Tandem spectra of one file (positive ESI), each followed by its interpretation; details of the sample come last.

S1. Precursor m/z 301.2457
**STRONG [>25%]** 70.0652 [C4H8N+],112.0754 [C6H10NO+ (C10H23NO2 lost)],283.2373 [C16H31N2O2+ (H2O lost)]
**WEAK [<25%]** 95.0854 [C7H11+],100.0753 [C5H10NO+],129.1020 [C6H13N2O+ (C10H20O2 lost)],136.0983,144.0437,147.1126 [C6H15N2O2+ (C10H18O lost)],152.1174,163.1088 [C6H15N2O3+ (C10H18 lost)],224.1993 [C14H26NO+ (C2H7NO2 lost)],241.2263 [C14H29N2O+ (C2H4O2 lost)],254.1646,267.1968,284.2417,301.2488 [precursor]
Result: Tentative composition C16H33N2O3+. Observed at 8.3 min.

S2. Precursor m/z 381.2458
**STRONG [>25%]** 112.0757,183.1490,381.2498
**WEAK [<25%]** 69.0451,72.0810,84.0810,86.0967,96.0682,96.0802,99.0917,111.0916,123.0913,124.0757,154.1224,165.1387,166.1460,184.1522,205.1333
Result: Small ions: 165.1387 C10H17N2+, 111.0916 C6H11N2+, 99.0917 C5H11N2+, 86.0967 C5H12N+, 84.0810 C5H10N+, 72.0810 C4H10N+, 69.0451 C3H5N2+. Candidate ion formulas, none certain: C19H33N4O4+, score 0.09. Observed at 8.3 min.

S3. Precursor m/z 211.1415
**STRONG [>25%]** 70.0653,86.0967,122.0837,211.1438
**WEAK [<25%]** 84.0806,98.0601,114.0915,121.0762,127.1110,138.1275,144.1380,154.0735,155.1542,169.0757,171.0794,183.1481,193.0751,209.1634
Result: Small ions: 155.1542 C9H19N2+, 86.0967 C5H12N+, 84.0806 C5H10N+, 70.0653 C4H8N+. Often a marker: 86.0967 (leucine or isoleucine immonium), 70.0653 (proline immonium); isomers are possible. Observed at 8.4 min.

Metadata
Sample origin: Burkholderia
Mass spectrometer: impact
This injection: extract: ethyl acetate; medium: LB; strain: Burkholderia cenocepacia K56-2; time: 48 h
Study: Burkholderia trimethoprim LB
Accession: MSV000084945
